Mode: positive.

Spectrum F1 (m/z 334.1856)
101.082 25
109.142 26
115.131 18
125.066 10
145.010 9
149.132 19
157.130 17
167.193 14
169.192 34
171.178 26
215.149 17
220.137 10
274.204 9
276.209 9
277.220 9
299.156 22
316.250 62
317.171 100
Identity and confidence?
Composition C15H28NO7+; not identified further. This scan alone may not settle the call. Some main peaks are unassigned, so the spectrum may be mixed. Retention time: 779 s.

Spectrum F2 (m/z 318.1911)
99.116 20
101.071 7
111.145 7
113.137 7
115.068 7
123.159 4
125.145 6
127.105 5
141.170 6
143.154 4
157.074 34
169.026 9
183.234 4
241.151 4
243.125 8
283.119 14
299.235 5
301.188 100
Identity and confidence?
Composition C15H28NO6+; not identified further. This scan alone may not settle the call. Retention time: 830 s.

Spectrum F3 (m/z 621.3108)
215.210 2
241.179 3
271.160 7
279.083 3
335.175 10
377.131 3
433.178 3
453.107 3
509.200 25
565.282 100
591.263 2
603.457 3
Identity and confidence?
Composition C33H51O7P2+; not identified further. This scan alone may not settle the call. Retention time: 802 s.

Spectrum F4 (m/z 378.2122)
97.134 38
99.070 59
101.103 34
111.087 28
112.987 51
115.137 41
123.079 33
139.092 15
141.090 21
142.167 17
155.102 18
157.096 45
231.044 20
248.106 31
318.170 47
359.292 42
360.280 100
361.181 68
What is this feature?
No confident match or formula. Retention time: 801 s.

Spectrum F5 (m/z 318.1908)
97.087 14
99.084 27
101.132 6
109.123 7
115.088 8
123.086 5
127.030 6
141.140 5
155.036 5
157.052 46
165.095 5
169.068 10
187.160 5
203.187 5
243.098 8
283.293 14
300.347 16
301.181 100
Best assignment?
Composition C15H28NO6+; not identified further. This scan alone may not settle the call. Some main peaks are unassigned, so the spectrum may be mixed. Retention time: 797 s.

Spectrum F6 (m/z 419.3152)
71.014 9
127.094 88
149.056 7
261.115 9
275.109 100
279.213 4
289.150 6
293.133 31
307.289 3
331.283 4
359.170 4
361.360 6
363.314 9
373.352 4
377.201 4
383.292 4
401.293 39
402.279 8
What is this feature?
Composition C26H43O4+; not identified further. This scan alone may not settle the call. Some main peaks are unassigned, so the spectrum may be mixed. Retention time: 809 s.

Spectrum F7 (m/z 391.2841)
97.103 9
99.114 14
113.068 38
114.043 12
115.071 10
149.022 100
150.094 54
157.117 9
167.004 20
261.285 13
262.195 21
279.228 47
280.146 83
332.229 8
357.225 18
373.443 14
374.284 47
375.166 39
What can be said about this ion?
Best ion formula, uncertain: C24H39O4+. Some main peaks are unassigned, so the spectrum may be mixed. Retention time: 827 s.

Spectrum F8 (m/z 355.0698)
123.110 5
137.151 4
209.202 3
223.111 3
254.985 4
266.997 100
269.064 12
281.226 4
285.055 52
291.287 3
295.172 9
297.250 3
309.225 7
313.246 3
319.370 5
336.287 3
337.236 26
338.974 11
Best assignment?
Reads as siloxane background ion. This scan alone may not settle the call. Retention time: 804 s.

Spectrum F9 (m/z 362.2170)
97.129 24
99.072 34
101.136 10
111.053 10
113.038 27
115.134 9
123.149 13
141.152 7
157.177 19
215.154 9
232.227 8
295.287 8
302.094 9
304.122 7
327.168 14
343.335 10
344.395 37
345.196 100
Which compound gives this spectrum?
Composition C17H32NO7+; not identified further. This scan alone may not settle the call. Some main peaks are unassigned, so the spectrum may be mixed. Retention time: 807 s.

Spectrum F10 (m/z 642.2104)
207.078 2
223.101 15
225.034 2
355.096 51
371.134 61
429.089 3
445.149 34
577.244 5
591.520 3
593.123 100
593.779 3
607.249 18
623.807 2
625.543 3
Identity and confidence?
Reads as siloxane background ion. This scan alone may not settle the call. Retention time: 800 s.

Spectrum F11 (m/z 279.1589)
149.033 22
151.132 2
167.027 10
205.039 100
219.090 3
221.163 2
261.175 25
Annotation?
Composition C16H23O4+; not identified further. This scan alone may not settle the call. Some main peaks are unassigned, so the spectrum may be mixed. Retention time: 801 s.

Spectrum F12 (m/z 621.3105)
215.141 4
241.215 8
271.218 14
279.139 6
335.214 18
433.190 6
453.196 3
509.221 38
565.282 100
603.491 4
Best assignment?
Composition C33H51O7P2+; not identified further. This scan alone may not settle the call. Retention time: 780 s.

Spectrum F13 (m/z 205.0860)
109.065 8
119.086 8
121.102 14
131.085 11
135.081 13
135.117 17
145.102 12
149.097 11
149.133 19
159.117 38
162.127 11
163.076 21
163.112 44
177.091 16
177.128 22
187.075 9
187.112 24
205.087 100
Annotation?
Best ion formula, uncertain: C12H13O3+. This scan alone may not settle the call. Retention time: 789 s.

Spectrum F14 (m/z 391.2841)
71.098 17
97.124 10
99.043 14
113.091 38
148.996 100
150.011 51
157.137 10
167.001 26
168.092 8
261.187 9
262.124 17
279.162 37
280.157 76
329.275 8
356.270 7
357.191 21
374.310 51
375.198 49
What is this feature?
Best ion formula, uncertain: C24H39O4+. Some main peaks are unassigned, so the spectrum may be mixed. Retention time: 781 s.

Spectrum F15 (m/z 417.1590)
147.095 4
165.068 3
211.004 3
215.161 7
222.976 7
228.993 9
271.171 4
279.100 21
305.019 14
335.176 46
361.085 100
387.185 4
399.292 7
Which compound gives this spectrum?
Best ion formula, uncertain: C19H31O6P2+. This scan alone may not settle the call. Some main peaks are unassigned, so the spectrum may be mixed. Retention time: 775 s.

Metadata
Sample origin: Homo sapiens
MS platform: LTQ Orbitrap Velos
Preparation in this study: Lipids extracted from cell monolayers by chloroform/methanol (MPLEx); lipid phase analysed by LC-MS/MS on an LTQ Orbitrap Velos, positive mode.
This injection: extract: chloroform/methanol lipid phase (MPLEx); material: hepatocarcinoma cell line cells; treatment: Ebola virus infection; method: lipidomics LC-MS/MS positive mode, LTQ Orbitrap Velos; time: 0 h
Study: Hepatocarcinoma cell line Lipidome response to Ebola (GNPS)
